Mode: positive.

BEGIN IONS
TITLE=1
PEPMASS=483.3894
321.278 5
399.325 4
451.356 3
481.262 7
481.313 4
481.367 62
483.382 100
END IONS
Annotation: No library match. Candidate ion formulas, none certain: C32H51O3+, score 0.55. If right, neutral C32H50O3, [M+H]+. Under C32H51O3+: peaks explained: 451.356 C31H47O2+, 399.325 C27H43O2+, 321.278 C21H37O2+. Elutes at 8.2 min.

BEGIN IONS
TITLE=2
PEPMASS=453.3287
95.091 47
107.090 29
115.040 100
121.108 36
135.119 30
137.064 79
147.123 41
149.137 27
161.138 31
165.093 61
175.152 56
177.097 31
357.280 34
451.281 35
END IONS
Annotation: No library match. No confident formula. Fragments with one fitting formula: 135.119 C10H15+. Elutes at 7.0 min.

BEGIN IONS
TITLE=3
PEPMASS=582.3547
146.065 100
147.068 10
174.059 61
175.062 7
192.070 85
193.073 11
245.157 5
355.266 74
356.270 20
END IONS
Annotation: Tentative composition C30H50N3O6S+. The selected precursor is its M+2 isotope peak. Estimated probability 0.59. Elutes at 6.3 min.

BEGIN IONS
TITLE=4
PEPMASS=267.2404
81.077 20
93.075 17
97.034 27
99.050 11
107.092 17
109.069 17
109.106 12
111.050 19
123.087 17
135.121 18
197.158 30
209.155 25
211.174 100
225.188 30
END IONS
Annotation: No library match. No confident formula. Elutes at 7.0 min.

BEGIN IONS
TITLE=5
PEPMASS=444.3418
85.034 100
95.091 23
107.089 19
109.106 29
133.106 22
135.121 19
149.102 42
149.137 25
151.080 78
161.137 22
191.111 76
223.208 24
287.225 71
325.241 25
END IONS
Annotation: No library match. No confident formula. Elutes at 6.0 min.

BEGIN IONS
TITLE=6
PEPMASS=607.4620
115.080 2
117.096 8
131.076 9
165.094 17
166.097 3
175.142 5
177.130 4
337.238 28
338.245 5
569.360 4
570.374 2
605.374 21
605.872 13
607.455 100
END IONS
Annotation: Tentative composition C34H64NaO7+. This scan alone may not settle the call. Elutes at 7.6 min.

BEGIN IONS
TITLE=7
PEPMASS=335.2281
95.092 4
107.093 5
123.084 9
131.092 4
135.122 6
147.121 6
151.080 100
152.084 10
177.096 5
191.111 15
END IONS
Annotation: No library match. Candidate ion formulas, none certain: C17H35O4S+, score 0.08. Elutes at 6.1 min.

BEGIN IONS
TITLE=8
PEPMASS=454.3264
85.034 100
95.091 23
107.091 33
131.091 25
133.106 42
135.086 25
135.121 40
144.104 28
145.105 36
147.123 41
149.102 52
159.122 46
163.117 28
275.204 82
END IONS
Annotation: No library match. No confident formula. Elutes at 5.4 min.

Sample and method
Organism: Mus musculus
Instrument: impact
Latitude and longitude as deposited: 32.84 N, 117.26 W
Material: feces
Treatment: Trypanosoma cruzi infection (CL+Luc)
Infection phase: post
Extract: 50% methanol
Health: Chagas disease (infected)
Method: LC-MS C18 positive ESI, maXis Impact
Time: day 24 post-infection
Accession: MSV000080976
